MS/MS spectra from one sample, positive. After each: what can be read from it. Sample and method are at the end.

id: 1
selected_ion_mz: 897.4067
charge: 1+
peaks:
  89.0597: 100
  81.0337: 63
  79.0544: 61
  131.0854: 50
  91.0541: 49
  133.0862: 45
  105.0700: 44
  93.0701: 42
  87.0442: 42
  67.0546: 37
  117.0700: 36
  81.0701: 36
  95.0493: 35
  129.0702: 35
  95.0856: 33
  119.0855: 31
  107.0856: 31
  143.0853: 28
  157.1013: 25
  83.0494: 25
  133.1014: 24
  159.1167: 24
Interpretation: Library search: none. Formula: undetermined. By mass alone: 159.1167 C12H15+, 157.1013 C12H13+, 143.0853 C11H11+, 131.0854 C10H11+, 129.0702 C10H9+, 119.0855 C9H11+, 117.0700 C9H9+, 107.0856 C8H11+, 105.0700 C8H9+, 95.0856 C7H11+, 95.0493 C6H7O+, 93.0701 C7H9+, 91.0541 C7H7+, 89.0597 C4H9O2+, 87.0442 C4H7O2+, 83.0494 C5H7O+, 81.0701 C6H9+, 81.0337 C5H5O+, 79.0544 C6H7+, 67.0546 C5H7+. Commonly read as 91.0541 (benzyl or tropylium), 89.0597 (polyethylene glycol unit), though other structures fit. Retention time: 371 s.

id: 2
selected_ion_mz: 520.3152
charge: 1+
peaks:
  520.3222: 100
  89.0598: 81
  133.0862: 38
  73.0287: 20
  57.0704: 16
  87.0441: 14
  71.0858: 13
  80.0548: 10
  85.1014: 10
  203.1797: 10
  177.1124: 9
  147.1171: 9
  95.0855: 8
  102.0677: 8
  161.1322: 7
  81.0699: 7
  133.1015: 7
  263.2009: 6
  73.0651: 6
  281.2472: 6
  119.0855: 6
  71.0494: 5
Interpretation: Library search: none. Formula: undetermined. By mass alone: 161.1322 C12H17+, 147.1171 C11H15+, 119.0855 C9H11+, 95.0855 C7H11+, 89.0598 C4H9O2+, 87.0441 C4H7O2+, 85.1014 C6H13+, 81.0699 C6H9+, 73.0651 C4H9O+, 73.0287 C3H5O2+, 71.0858 C5H11+, 71.0494 C4H7O+. Commonly read as 89.0598 (polyethylene glycol unit), though other structures fit. Retention time: 372 s.

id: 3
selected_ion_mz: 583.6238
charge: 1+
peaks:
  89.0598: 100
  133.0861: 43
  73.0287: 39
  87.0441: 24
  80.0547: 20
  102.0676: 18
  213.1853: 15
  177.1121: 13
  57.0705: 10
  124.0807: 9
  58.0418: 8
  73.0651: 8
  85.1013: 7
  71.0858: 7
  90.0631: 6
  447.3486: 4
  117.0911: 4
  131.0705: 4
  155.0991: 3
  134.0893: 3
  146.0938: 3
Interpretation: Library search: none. Formula: undetermined. By mass alone: 89.0598 C4H9O2+, 87.0441 C4H7O2+, 85.1013 C6H13+, 73.0651 C4H9O+, 73.0287 C3H5O2+, 71.0858 C5H11+. Commonly read as 89.0598 (polyethylene glycol unit), though other structures fit. Retention time: 379 s.

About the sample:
Species: Homo sapiens
MS platform: Q Exactive
Study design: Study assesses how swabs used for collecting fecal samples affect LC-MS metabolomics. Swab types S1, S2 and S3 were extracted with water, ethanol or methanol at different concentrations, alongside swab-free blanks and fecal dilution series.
Sample: extract: 100% water; material: feces; method: C18 RP-UHPLC Q Exactive positive; swab type: S1
Data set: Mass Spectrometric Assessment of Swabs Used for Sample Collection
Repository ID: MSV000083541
